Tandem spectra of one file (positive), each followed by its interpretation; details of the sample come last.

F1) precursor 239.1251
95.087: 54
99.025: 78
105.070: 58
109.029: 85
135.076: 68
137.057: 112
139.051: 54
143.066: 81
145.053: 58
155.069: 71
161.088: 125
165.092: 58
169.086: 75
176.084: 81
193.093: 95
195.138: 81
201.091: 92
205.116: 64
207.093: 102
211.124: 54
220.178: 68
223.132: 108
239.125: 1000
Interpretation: Ion formula probably C11H20NaO4+. Another ion of the same compound would help confirm this. Observed at 2.4 min.

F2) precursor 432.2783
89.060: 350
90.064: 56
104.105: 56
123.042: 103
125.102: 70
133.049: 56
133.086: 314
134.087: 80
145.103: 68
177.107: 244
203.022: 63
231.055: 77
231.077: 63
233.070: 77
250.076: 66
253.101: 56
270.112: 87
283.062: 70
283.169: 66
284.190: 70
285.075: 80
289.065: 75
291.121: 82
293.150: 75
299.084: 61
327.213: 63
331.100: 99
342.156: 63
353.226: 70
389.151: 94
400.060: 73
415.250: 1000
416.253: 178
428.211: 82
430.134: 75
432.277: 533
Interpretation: Mass differences fit NH3 to 415.250. Small ions: 133.086 C6H13O3+, 89.060 C4H9O2+. Often a marker: 133.086 (polyethylene glycol unit), 89.060 (polyethylene glycol unit); isomers are possible. Formula: undetermined. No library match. Observed at 2.4 min.

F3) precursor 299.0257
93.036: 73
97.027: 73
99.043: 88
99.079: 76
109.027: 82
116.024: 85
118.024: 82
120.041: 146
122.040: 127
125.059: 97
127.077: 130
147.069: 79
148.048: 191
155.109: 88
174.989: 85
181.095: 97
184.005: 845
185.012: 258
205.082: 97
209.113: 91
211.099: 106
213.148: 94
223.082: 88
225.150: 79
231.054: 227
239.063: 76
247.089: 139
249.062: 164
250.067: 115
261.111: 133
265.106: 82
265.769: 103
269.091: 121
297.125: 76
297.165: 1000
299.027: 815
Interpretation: Ion formula probably C10H11N4O3S2+. This scan alone may not settle the call. Observed at 2.4 min.

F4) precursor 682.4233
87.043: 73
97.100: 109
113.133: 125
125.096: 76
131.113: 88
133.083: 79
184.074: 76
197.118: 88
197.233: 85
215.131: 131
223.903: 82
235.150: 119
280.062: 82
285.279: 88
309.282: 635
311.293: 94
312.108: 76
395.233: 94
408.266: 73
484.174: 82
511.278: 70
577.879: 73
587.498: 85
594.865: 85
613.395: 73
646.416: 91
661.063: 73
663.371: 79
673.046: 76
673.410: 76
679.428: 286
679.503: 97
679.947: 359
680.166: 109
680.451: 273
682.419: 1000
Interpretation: Small ions: 125.096 C8H13O+, 113.133 C8H17+, 87.043 C4H7O2+. Formula: undetermined. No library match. Observed at 7.4 min.
